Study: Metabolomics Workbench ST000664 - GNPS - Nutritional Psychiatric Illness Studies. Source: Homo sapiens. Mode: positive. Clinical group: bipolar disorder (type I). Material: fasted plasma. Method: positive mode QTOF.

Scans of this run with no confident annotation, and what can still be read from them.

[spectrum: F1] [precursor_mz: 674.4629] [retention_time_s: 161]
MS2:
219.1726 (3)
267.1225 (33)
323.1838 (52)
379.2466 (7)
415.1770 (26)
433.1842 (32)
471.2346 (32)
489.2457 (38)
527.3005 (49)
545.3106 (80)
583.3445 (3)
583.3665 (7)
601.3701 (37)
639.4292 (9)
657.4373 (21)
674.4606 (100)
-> Likely CC(C)(C)c1cc(CCC(=O)OCC(CO)(CO)COC(=O)CCc2cc(C(C)(C)C)c(O)c(C(C)(C)C)c2)cc(C(C)(C)C)c1O (C39H60O8, [M+NH4]+). Class: Benzene and substituted derivatives.
Peaks: m/z 674.4606 precursor | m/z 657.4373 C39H61O8+ | m/z 639.4292 C39H59O7+ | m/z 545.3106 C31H45O8+ | m/z 433.1842 C23H29O8+ | m/z 379.2466 C22H35O5+ | m/z 323.1838 C18H27O5+ | m/z 267.1225 C14H19O5+
Possible structures for C39H60O8 [M+NH4]+ (probability): CC(C)(C)c1cc(CCC(=O)OCC(CO)(CO)COC(=O)CCc2cc(C(C)(C)C)c(O)c(C(C)(C)C)c2)cc(C(C)(C)C)c1O 0.71 | something else 0.29

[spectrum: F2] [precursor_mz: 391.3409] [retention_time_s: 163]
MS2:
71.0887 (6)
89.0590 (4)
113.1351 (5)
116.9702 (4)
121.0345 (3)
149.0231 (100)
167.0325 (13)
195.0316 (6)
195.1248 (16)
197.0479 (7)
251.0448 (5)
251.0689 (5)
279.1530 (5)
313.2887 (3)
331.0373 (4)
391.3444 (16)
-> Ion formula C22H47O5+; adduct and structure open. A better scan would help confirm this.

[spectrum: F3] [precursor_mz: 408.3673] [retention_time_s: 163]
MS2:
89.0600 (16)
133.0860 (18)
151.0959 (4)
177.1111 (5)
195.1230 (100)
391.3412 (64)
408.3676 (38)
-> Tentatively 2-[2-[2-(2-tetradecoxyethoxy)ethoxy]ethoxy]ethanol, CCCCCCCCCCCCCCOCCOCCOCCOCCO or a related isomer (C22H46O5, [M+NH4]+).
Peaks: m/z 408.3676 precursor | m/z 391.3412 C22H47O5+ | m/z 195.1230 C8H19O5+ | m/z 151.0959 C6H15O4+
Possible structures for C22H46O5 [M+NH4]+ (probability): 2-[2-[2-(2-tetradecoxyethoxy)ethoxy]ethoxy]ethanol, CCCCCCCCCCCCCCOCCOCCOCCOCCO 0.51 | something else 0.49

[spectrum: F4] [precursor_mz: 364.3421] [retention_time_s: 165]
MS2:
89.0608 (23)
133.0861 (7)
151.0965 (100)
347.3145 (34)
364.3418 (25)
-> [M+NH4]+ of C20H42O4; probably 2-[2-(2-tetradecoxyethoxy)ethoxy]ethanol, CCCCCCCCCCCCCCOCCOCCOCCO or a near isomer. Class: Organooxygen compounds.
Peaks: m/z 364.3418 precursor | m/z 347.3145 C20H43O4+ | m/z 151.0965 C6H15O4+
Possible structures for C20H42O4 [M+NH4]+ (probability): 2-[2-(2-tetradecoxyethoxy)ethoxy]ethanol, CCCCCCCCCCCCCCOCCOCCOCCO 0.72 | something else 0.28

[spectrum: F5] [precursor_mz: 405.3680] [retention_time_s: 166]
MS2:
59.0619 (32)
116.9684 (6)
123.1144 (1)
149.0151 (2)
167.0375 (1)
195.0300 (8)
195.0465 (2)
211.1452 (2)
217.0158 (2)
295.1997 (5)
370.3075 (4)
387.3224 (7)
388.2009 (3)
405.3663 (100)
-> Ion formula C22H49N2O4+; adduct and structure open. Another ion of the same compound would help confirm this.

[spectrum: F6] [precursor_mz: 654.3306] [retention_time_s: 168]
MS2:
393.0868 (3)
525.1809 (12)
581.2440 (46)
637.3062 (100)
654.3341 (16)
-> [M+NH4]+ of C33H50O8P2; best candidate, uncertain: CC(C)(C)c1ccc(OP2(=O)OCC3(CO2)COP(=O)(Oc2ccc(C(C)(C)C)cc2C(C)(C)C)OC3)c(C(C)(C)C)c1.
Peaks: m/z 654.3341 precursor | m/z 637.3062 C33H51O8P2+ | m/z 581.2440 C29H43O8P2+ | m/z 525.1809 C25H35O8P2+
Possible structures for C33H50O8P2 [M+NH4]+ (probability): CC(C)(C)c1ccc(OP2(=O)OCC3(CO2)COP(=O)(Oc2ccc(C(C)(C)C)cc2C(C)(C)C)OC3)c(C(C)(C)C)c1 0.63 | something else 0.37

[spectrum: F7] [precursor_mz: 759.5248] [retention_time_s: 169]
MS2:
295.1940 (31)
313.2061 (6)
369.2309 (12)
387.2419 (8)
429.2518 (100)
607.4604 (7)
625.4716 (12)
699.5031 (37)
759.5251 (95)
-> Tentatively the lipid PC 32:4;O (C40H72NO9P, [M+NH4]+). A better scan would help confirm this.

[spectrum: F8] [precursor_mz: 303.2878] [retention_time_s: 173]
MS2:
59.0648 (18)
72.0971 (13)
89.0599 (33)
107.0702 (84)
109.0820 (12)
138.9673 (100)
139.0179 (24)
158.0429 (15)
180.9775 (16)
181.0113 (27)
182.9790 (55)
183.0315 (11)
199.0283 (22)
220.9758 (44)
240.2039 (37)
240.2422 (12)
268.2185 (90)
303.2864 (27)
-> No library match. No confident formula. Fragments with one fitting formula: 107.0702 C4H11O3+, 89.0599 C4H9O2+. Possible markers: 89.0599 (polyethylene glycol unit).

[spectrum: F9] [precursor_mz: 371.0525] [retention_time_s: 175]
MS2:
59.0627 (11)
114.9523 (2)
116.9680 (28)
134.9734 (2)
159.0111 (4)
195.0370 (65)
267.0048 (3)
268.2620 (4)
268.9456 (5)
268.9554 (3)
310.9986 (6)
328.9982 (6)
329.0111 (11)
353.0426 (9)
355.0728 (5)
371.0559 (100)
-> Reads as metal adduct ion. A better scan would help confirm this.

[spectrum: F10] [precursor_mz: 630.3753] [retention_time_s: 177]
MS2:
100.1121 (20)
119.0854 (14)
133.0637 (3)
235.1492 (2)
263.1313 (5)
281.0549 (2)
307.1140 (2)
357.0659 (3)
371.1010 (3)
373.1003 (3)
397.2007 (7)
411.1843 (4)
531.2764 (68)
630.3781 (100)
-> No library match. No confident formula. Fragments with one fitting formula: 119.0854 C9H11+, 100.1121 C6H14N+.

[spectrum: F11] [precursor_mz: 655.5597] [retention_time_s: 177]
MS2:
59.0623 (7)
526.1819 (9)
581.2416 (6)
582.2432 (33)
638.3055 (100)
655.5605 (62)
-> Ion formula probably C38H75N2O6+. Another ion of the same compound would help confirm this. Some main peaks are unassigned, so the spectrum may be mixed.

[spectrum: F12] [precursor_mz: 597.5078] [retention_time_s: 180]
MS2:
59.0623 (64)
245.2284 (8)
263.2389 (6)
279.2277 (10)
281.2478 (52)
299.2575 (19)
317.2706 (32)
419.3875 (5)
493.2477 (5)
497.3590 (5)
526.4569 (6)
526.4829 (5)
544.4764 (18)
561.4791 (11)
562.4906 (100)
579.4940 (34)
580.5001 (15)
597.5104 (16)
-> Ion formula probably C36H69O6+. The call may need more than this one scan.

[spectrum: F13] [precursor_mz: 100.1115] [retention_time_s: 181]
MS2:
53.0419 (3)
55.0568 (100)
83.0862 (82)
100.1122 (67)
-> Ion formula C6H14N+; adduct and structure open. A better scan would help confirm this.

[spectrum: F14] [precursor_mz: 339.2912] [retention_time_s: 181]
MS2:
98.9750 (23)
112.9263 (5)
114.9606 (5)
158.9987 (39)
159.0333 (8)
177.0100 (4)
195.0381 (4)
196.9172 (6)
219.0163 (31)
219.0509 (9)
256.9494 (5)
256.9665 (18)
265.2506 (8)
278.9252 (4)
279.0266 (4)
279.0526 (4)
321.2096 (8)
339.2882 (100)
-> Ion formula probably C21H39O3+. A better scan would help confirm this.

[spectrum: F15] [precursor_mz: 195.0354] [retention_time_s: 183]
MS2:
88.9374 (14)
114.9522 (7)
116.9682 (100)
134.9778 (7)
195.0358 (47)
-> Reads as inorganic or metal-containing ion.

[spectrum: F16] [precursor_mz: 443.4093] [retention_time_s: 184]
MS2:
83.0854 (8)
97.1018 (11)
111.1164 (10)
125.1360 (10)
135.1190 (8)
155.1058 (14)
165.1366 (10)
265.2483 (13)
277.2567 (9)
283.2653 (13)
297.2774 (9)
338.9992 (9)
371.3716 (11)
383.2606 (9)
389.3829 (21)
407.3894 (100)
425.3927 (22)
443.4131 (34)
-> Ion formula probably C27H55O4+.
Peaks: m/z 443.4131 precursor | m/z 407.3894 C27H51O2+ | m/z 297.2774 C19H37O2+ | m/z 283.2653 C18H35O2+ | m/z 111.1164 C8H15+ | m/z 97.1018 C7H13+ | m/z 83.0854 C6H11+

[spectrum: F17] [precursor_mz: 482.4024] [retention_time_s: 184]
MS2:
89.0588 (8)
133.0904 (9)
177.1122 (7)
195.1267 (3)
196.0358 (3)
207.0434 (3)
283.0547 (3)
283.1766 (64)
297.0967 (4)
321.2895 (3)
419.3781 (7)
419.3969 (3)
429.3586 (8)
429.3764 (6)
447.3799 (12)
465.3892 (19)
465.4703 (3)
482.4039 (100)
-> Likely formula C25H52O7 ([M+NH4]+, ion C25H56NO7+). A better scan would help confirm this.
Peaks: m/z 482.4039 precursor | m/z 429.3586 C25H49O5+ | m/z 283.1766 C12H27O7+
Possible structures for C25H52O7 [M+NH4]+ (probability): CCCCCCCCCCCCCOCCOCCOCCOCCOCCOCCO 0.16 | CCCCCCCCCCCC(C)OCCOCCOCCOCCOCCOCCO (in silico) 0.04 | something else 0.80

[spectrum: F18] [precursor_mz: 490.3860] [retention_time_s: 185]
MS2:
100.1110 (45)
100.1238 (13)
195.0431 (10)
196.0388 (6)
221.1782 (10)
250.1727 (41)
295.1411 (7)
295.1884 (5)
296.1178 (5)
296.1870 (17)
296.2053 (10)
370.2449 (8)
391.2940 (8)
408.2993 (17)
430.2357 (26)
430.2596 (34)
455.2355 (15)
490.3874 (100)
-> Ion formula probably C30H52NO4+. A better scan would help confirm this.

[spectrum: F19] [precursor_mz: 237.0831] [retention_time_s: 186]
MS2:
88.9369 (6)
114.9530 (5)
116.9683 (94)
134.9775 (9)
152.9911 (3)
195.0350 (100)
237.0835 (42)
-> Likely calcium adduct ion: CaC8H21O3S+.

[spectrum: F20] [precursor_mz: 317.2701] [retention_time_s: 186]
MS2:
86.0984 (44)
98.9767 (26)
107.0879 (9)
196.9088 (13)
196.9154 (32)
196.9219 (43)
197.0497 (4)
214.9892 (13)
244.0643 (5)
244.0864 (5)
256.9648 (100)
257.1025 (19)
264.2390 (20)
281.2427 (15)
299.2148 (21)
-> Ion formula probably C18H37O4+. A better scan would help confirm this. Some main peaks are unassigned, so the spectrum may be mixed.

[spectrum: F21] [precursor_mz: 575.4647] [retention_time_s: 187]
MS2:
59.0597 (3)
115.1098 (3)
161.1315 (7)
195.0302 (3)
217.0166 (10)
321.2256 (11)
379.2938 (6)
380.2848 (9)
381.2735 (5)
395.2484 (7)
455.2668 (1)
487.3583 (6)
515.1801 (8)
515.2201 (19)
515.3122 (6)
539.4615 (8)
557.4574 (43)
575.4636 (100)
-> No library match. No confident formula. Precursor loses H2O to 557.4574. Fragments with one fitting formula: 59.0597 C2H7N2+.

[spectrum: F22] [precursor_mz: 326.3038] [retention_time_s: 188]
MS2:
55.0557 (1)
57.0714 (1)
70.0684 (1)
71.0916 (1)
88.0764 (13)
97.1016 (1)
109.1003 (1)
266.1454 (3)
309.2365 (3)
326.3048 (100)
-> Ion formula C20H40NO2+; adduct and structure open. A better scan would help confirm this.
Peaks: m/z 326.3048 precursor | m/z 109.1003 C8H13+ | m/z 97.1016 C7H13+ | m/z 88.0764 C4H10NO+

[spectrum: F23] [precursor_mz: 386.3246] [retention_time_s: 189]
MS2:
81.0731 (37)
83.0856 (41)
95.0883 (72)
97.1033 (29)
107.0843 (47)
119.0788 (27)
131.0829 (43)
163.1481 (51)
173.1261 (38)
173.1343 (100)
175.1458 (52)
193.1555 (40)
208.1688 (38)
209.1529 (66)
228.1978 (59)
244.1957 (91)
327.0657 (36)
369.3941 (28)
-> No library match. No confident formula. Fragments with one fitting formula: 163.1481 C12H19+, 83.0856 C6H11+.

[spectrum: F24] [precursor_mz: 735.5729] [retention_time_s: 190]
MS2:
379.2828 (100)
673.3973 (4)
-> Ion formula probably C42H80NaO8+.

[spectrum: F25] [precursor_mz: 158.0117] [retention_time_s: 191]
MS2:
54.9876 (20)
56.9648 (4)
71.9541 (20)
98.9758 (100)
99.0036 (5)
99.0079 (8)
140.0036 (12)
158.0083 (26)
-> Reads as inorganic or metal-containing ion.
